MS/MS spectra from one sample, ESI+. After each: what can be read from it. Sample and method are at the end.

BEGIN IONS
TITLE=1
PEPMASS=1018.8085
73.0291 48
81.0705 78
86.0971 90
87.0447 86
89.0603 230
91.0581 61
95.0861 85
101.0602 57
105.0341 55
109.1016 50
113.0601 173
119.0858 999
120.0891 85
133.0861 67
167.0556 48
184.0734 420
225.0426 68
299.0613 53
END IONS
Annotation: Low-mass fragments fit 89.0603 C4H9O2+, 87.0447 C4H7O2+, 86.0971 C5H12N+, 81.0705 C6H9+. Possible markers: 89.0603 (polyethylene glycol unit). Formula: undetermined. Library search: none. It comes off at 54.2 min.

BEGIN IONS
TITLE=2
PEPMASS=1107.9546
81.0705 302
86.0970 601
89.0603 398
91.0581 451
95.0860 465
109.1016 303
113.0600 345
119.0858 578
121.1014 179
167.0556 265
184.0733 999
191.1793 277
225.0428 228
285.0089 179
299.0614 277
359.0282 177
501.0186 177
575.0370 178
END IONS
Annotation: Low-mass fragments fit 89.0603 C4H9O2+, 86.0970 C5H12N+, 81.0705 C6H9+. Possible markers: 89.0603 (polyethylene glycol unit). Formula: undetermined. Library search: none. It comes off at 54.3 min.

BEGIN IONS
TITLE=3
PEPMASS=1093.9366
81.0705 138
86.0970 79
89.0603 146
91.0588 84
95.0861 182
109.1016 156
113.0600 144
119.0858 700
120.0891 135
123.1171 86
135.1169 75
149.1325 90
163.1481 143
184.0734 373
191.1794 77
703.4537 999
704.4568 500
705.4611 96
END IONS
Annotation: Low-mass fragments fit 89.0603 C4H9O2+, 86.0970 C5H12N+, 81.0705 C6H9+. Formula: undetermined. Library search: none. It comes off at 54.3 min.

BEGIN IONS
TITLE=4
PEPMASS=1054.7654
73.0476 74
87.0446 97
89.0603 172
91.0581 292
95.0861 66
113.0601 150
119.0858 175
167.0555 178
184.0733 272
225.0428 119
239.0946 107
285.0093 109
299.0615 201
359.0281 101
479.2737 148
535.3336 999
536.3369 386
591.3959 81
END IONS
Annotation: Low-mass fragments fit 89.0603 C4H9O2+, 87.0446 C4H7O2+. Possible markers: 89.0603 (polyethylene glycol unit). Formula: undetermined. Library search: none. It comes off at 54.3 min.

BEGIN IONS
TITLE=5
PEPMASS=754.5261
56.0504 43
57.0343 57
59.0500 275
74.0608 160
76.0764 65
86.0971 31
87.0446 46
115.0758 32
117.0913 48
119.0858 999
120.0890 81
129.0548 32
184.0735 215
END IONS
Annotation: Low-mass fragments fit 76.0764 C3H10NO+, 74.0608 C3H8NO+, 59.0500 C3H7O+, 57.0343 C3H5O+. Candidate ion formulas, none certain: C45H72NO8+ (95% of fragment height). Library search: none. It comes off at 54.3 min.

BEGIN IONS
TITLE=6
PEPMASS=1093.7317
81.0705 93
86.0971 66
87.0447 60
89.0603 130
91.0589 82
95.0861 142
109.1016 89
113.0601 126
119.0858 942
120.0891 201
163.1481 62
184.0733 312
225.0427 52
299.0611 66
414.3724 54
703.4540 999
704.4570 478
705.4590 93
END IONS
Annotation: Low-mass fragments fit 89.0603 C4H9O2+, 87.0447 C4H7O2+, 86.0971 C5H12N+, 81.0705 C6H9+. Formula: undetermined. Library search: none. It comes off at 54.3 min.

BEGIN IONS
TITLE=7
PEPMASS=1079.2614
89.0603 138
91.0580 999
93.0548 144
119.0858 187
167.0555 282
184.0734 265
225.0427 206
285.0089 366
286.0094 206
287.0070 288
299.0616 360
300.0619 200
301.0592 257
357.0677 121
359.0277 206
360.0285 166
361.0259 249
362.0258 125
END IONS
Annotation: Low-mass fragments fit 93.0548 C3H9O3+, 89.0603 C4H9O2+. Formula: undetermined. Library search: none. It comes off at 54.3 min.

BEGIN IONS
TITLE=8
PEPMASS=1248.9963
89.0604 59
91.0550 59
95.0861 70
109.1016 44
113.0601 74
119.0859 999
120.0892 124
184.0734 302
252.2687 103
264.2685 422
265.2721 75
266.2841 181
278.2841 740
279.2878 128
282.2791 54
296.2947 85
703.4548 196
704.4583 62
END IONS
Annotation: Low-mass fragments fit 91.0550 C7H7+, 89.0604 C4H9O2+. Formula: undetermined. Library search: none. It comes off at 54.3 min.

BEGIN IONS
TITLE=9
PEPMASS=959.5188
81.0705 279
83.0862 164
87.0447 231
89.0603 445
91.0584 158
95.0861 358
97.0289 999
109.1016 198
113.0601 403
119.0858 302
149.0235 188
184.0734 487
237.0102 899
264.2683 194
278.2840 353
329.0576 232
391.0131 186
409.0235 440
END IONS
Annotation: Low-mass fragments fit 89.0603 C4H9O2+, 87.0447 C4H7O2+, 83.0862 C6H11+, 81.0705 C6H9+. Possible markers: 89.0603 (polyethylene glycol unit). Formula: undetermined. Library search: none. It comes off at 54.3 min.

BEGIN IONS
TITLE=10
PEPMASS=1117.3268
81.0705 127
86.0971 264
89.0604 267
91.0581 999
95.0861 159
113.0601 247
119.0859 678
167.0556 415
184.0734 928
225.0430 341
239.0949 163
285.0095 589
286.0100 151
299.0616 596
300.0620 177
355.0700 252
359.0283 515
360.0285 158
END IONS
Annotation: Low-mass fragments fit 89.0604 C4H9O2+, 86.0971 C5H12N+, 81.0705 C6H9+. Possible markers: 89.0604 (polyethylene glycol unit). Formula: undetermined. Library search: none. It comes off at 54.4 min.

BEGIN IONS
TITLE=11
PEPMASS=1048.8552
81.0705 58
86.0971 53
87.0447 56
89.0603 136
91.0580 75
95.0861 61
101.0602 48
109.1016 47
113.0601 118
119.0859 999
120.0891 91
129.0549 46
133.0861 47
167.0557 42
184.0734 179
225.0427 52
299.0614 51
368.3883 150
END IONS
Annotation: Low-mass fragments fit 89.0603 C4H9O2+, 87.0447 C4H7O2+, 86.0971 C5H12N+, 81.0705 C6H9+. Formula: undetermined. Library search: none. It comes off at 54.4 min.

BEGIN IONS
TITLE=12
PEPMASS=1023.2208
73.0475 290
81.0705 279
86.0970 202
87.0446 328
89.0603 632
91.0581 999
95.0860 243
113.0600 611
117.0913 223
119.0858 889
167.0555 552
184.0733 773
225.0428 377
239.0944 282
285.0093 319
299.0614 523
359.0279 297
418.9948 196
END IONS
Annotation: Low-mass fragments fit 89.0603 C4H9O2+, 87.0446 C4H7O2+, 86.0970 C5H12N+, 81.0705 C6H9+. Possible markers: 89.0603 (polyethylene glycol unit). Formula: undetermined. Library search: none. It comes off at 54.4 min.

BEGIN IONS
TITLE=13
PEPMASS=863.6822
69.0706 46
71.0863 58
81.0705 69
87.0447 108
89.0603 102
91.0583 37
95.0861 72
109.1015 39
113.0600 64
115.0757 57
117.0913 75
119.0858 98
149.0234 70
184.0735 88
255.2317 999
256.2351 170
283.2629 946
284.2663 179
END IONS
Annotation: Low-mass fragments fit 89.0603 C4H9O2+, 87.0447 C4H7O2+, 81.0705 C6H9+, 71.0863 C5H11+. Formula: undetermined. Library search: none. It comes off at 54.4 min.

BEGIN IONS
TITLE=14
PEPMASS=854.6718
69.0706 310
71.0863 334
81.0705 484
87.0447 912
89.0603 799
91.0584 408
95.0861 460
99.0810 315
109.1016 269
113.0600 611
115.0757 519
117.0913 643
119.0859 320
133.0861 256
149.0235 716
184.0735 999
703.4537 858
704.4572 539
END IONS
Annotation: Low-mass fragments fit 89.0603 C4H9O2+, 87.0447 C4H7O2+, 81.0705 C6H9+, 71.0863 C5H11+, 69.0706 C5H9+. Possible markers: 89.0603 (polyethylene glycol unit). Formula: undetermined. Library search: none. It comes off at 54.4 min.

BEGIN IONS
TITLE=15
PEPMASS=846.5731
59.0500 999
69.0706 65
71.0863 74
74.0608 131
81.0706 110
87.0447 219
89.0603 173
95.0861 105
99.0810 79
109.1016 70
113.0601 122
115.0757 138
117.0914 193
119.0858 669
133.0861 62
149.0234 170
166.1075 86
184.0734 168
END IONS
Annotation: Low-mass fragments fit 89.0603 C4H9O2+, 87.0447 C4H7O2+, 81.0706 C6H9+, 74.0608 C3H8NO+, 71.0863 C5H11+, 69.0706 C5H9+, 59.0500 C3H7O+. Possible markers: 89.0603 (polyethylene glycol unit). Formula: undetermined. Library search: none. It comes off at 54.4 min.

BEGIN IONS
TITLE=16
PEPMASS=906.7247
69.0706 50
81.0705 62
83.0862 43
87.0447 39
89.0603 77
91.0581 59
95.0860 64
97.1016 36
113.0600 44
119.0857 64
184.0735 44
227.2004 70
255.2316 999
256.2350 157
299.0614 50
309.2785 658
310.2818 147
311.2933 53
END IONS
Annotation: Low-mass fragments fit 89.0603 C4H9O2+, 81.0705 C6H9+. Formula: undetermined. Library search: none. It comes off at 54.4 min.

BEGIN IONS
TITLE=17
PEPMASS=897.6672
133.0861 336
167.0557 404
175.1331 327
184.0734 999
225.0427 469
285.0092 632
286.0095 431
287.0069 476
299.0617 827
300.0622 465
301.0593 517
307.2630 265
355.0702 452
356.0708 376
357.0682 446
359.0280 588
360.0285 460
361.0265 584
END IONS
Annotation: Likely siloxane background ion. It comes off at 54.4 min.

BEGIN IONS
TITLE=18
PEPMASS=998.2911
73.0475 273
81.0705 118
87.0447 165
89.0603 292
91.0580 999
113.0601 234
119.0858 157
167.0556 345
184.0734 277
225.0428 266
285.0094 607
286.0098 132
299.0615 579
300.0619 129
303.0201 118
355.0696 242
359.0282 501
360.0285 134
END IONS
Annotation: Low-mass fragments fit 89.0603 C4H9O2+, 87.0447 C4H7O2+, 81.0705 C6H9+. Possible markers: 89.0603 (polyethylene glycol unit). Formula: undetermined. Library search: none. It comes off at 54.4 min.

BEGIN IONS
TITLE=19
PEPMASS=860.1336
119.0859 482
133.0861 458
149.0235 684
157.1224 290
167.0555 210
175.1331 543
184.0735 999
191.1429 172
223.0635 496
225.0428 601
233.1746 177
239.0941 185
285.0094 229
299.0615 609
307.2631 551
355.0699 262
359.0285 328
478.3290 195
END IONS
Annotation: Likely siloxane background ion. It comes off at 54.4 min.

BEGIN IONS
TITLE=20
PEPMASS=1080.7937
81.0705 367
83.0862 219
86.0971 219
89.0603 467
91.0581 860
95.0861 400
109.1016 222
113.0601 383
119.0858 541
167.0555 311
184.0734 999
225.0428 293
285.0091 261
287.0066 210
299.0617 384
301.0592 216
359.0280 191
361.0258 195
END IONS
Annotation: Low-mass fragments fit 89.0603 C4H9O2+, 86.0971 C5H12N+, 83.0862 C6H11+, 81.0705 C6H9+. Possible markers: 89.0603 (polyethylene glycol unit). Formula: undetermined. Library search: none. It comes off at 54.4 min.

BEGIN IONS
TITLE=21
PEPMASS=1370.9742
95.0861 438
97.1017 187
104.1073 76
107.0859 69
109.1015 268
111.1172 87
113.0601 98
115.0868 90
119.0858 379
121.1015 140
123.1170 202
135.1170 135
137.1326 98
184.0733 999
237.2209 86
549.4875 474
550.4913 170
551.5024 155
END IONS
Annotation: Low-mass fragments fit 115.0868 C5H11N2O+, 111.1172 C8H15+, 104.1073 C5H14NO+, 97.1017 C7H13+. Formula: undetermined. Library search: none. It comes off at 54.5 min.

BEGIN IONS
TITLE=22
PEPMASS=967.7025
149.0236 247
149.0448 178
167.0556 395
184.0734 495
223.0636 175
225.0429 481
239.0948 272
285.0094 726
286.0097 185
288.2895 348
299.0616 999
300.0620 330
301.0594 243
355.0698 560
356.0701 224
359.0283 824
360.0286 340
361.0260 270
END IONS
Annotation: Likely siloxane background ion. It comes off at 54.5 min.

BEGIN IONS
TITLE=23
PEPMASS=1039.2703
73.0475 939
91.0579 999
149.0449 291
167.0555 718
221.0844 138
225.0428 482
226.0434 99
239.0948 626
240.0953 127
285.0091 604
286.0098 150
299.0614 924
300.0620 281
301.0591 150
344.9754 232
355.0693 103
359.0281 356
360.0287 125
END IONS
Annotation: Likely siloxane background ion. It comes off at 54.5 min.

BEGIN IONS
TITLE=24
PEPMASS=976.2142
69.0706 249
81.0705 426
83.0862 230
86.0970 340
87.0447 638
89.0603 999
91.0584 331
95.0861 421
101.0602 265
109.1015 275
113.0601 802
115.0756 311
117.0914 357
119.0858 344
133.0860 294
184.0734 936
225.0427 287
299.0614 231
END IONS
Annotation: Low-mass fragments fit 89.0603 C4H9O2+, 87.0447 C4H7O2+, 86.0970 C5H12N+, 83.0862 C6H11+, 81.0705 C6H9+, 69.0706 C5H9+. Possible markers: 89.0603 (polyethylene glycol unit). Formula: undetermined. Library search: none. It comes off at 54.5 min.

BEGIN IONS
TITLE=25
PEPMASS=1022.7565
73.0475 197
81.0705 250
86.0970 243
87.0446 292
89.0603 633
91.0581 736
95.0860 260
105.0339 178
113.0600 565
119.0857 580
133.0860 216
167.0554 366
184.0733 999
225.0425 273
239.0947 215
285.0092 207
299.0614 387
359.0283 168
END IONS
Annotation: Low-mass fragments fit 89.0603 C4H9O2+, 87.0446 C4H7O2+, 86.0970 C5H12N+, 81.0705 C6H9+. Possible markers: 89.0603 (polyethylene glycol unit). Formula: undetermined. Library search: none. It comes off at 54.5 min.

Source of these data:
Organism: Theonella swinhoei
MS platform: Q Exactive
Run details: strain: yellow chemotype
Title: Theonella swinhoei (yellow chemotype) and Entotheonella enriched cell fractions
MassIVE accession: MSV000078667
